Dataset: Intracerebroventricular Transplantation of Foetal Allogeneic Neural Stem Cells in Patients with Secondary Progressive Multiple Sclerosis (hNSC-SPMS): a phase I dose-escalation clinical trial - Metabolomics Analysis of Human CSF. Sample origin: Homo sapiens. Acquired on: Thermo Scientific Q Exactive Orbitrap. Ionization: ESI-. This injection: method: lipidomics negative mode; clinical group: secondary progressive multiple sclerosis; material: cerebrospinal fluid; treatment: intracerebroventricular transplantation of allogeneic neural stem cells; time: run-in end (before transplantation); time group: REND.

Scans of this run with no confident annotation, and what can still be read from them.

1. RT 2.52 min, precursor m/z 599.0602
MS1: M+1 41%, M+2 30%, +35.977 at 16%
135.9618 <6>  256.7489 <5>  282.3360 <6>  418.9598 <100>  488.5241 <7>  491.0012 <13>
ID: Likely inorganic or metal-containing ion.

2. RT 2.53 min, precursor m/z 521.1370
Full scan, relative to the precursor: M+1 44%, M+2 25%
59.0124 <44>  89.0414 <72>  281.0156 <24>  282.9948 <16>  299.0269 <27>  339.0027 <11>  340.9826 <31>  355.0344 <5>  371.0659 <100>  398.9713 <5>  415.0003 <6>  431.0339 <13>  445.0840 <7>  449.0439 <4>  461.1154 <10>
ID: Ranked ion formulas (unconfirmed): C28H21ClF3N4O- (score 0.18, explains 92%). Neutral losses: C2H4O2 to 461.1154.

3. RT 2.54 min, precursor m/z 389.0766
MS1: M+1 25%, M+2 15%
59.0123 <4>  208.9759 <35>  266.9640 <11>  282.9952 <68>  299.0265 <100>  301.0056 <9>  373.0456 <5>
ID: Ranked ion formulas (unconfirmed): C13H17N4O8S- (score 0.08, explains 81%).

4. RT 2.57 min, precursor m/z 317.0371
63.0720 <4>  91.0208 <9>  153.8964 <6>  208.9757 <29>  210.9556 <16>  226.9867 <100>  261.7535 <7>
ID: Likely inorganic or metal-containing ion.

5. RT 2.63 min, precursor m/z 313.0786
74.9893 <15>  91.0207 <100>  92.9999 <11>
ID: Ranked ion formulas (unconfirmed): C14H18ClN2O2S- (score 0.13, explains 94%).

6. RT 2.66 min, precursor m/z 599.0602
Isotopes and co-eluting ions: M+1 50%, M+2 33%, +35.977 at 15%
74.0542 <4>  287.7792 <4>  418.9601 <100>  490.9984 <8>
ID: Likely inorganic or metal-containing ion.

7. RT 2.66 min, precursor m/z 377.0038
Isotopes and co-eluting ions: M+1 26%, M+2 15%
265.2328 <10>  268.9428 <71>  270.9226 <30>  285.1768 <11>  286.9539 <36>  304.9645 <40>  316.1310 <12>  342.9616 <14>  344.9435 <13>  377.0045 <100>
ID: Likely inorganic or metal-containing ion.

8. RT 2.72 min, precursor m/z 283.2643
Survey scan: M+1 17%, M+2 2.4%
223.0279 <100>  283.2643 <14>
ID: Best ion formula, uncertain: C18H35O2-. Some main peaks are unassigned, so the spectrum may be mixed.

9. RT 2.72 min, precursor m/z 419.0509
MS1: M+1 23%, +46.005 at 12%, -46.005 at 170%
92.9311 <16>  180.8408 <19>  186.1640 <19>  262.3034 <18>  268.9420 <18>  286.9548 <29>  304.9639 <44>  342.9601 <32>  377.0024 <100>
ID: Likely inorganic or metal-containing ion.

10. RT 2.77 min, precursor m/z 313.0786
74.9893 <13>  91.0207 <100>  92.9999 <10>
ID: Ranked ion formulas (unconfirmed): C14H18ClN2O2S- (score 0.13, explains 94%).

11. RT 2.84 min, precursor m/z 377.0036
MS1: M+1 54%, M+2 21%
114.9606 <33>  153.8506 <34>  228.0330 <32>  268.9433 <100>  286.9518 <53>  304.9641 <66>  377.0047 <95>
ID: Likely inorganic or metal-containing ion. This scan alone may not settle the call.

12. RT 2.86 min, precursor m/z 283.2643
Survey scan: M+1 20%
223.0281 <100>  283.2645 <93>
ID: Best ion formula, uncertain: C18H35O2-. Some main peaks are unassigned, so the spectrum may be mixed.

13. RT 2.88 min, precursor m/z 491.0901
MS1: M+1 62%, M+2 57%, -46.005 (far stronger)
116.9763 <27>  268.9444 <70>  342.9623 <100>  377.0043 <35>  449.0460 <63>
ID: Likely inorganic or metal-containing ion.

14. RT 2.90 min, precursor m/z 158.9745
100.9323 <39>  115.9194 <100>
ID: Likely inorganic or metal-containing ion.

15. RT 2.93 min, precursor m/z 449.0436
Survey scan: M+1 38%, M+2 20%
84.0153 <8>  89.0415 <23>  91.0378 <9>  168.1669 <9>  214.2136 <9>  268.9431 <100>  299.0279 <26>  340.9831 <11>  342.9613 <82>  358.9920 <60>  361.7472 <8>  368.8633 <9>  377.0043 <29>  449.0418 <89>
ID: Likely inorganic or metal-containing ion. This scan alone may not settle the call.
